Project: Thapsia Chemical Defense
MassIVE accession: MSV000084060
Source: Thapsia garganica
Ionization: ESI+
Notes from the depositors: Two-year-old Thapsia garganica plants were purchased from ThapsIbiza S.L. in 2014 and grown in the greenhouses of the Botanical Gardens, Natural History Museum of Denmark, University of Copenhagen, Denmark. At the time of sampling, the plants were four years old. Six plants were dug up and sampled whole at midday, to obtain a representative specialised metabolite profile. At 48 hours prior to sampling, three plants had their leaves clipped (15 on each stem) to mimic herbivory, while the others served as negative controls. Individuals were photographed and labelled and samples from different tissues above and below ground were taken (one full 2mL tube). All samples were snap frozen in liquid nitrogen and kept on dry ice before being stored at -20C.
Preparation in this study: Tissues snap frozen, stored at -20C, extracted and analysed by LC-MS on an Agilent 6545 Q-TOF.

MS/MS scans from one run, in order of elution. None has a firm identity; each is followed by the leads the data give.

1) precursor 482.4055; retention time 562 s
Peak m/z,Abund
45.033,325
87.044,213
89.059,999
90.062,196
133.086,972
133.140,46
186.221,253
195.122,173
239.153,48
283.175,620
Ion formula probably C25H56NO7+. (p = 0.85).
Assigned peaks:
  m/z 45.033 C2H5O+
  m/z 87.044 C4H7O2+
  m/z 186.221 C12H28N+
  m/z 195.122 C8H19O5+
  m/z 283.175 C12H27O7+

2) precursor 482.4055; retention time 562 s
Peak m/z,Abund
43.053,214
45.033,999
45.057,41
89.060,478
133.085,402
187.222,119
Ion formula probably C25H56NO7+. (p = 0.64).
Structure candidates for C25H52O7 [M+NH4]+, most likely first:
  CCCCCCCCCCCCCOCCOCCOCCOCCOCCOCCO, p=0.48
  something else, p=0.52
Assigned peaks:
  m/z 43.053 C3H7+
  m/z 45.033 C2H5O+

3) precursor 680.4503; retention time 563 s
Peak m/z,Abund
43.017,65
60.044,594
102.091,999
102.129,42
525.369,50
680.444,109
A weak lead: PS 28:0, C34H66NO10P, [M+H]+. A better scan would help confirm this. (p = 0.62).
Assigned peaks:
  m/z 43.017 C2H3O+
  m/z 60.044 C2H6NO+
  m/z 102.091 C5H12NO+
  m/z 680.444 precursor

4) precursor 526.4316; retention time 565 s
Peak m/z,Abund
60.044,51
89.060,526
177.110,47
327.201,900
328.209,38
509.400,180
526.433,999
Ion formula probably C27H60NO8+. (p = 0.89).
Structure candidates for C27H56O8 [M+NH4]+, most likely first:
  CCCCCCCCCCCCCOCCOCCOCCOCCOCCOCCOCCO, p=0.14
  CCCCCCCCCCCC(C)OCCOCCOCCOCCOCCOCCOCCO (in silico), p=0.04
  CC(C)CCCCCCCCCCOCCOCCOCCOCCOCCOCCOCCO, p=0.03
  something else, p=0.79
Assigned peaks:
  m/z 327.201 C14H31O8+
  m/z 509.400 C27H57O8+ (loss of NH3)
  m/z 526.433 precursor

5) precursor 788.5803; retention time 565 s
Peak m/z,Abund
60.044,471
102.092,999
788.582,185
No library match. Formula: undetermined. Fragments with one fitting formula: 102.092 C5H12NO+, 60.044 C2H6NO+.

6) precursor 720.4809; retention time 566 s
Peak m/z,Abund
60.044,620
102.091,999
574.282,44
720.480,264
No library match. Tentative formulas, best first: C37H71NO10P+, score 0.20. Fragments with one fitting formula: 60.044 C2H6NO+.

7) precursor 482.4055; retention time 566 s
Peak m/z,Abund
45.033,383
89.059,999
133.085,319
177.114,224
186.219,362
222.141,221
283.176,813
Ion formula probably C25H56NO7+. (p = 0.85).
Assigned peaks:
  m/z 45.033 C2H5O+
  m/z 283.176 C12H27O7+

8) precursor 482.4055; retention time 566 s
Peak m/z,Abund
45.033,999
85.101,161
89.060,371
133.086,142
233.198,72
Ion formula probably C25H56NO7+. (p = 0.64).
Structure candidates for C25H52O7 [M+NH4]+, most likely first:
  CCCCCCCCCCCCCOCCOCCOCCOCCOCCOCCO, p=0.48
  something else, p=0.52
Assigned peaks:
  m/z 45.033 C2H5O+
  m/z 85.101 C6H13+

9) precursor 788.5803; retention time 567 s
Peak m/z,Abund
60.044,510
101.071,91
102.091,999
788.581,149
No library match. Formula: undetermined. Fragments with one fitting formula: 101.071 C4H9N2O+, 60.044 C2H6NO+.

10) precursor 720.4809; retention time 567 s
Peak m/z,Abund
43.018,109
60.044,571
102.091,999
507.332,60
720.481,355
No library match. Tentative formulas, best first: C44H66NO7+, score 0.09. Fragments with one fitting formula: 60.044 C2H6NO+, 43.018 C2H3O+.

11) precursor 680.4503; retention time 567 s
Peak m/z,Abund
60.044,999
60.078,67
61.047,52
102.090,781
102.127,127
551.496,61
A weak lead: PS 28:0, C34H66NO10P, [M+H]+. A better scan would help confirm this. (p = 0.64).
Assigned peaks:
  m/z 60.044 C2H6NO+
  m/z 102.090 C5H12NO+
  m/z 102.127 C6H16N+

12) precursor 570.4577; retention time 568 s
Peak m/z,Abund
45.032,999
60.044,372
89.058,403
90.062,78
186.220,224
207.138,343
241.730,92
The ion is C29H64NO9+. Likely class: Organooxygen compounds. A better scan would help confirm this. (p = 0.94).
Assigned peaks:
  m/z 45.032 C2H5O+
  m/z 89.058 C4H9O2+
  m/z 186.220 C12H28N+
  m/z 207.138 C13H19O2+

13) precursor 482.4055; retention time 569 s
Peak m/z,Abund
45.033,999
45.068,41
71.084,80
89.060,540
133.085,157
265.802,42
Ion formula probably C25H56NO7+. (p = 0.64).
Structure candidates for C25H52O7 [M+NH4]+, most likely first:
  CCCCCCCCCCCCCOCCOCCOCCOCCOCCOCCO, p=0.48
  something else, p=0.52
Assigned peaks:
  m/z 45.033 C2H5O+
  m/z 71.084 C5H11+

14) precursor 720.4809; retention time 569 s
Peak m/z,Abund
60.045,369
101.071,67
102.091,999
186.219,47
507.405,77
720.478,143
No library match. Formula: undetermined. Fragments with one fitting formula: 101.071 C4H9N2O+, 60.045 C2H6NO+.

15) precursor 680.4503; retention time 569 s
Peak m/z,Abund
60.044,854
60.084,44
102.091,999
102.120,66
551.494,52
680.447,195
A weak lead: PS 28:0, C34H66NO10P, [M+H]+. A better scan would help confirm this. (p = 0.66).
Assigned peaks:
  m/z 60.044 C2H6NO+
  m/z 102.091 C5H12NO+
  m/z 680.447 precursor
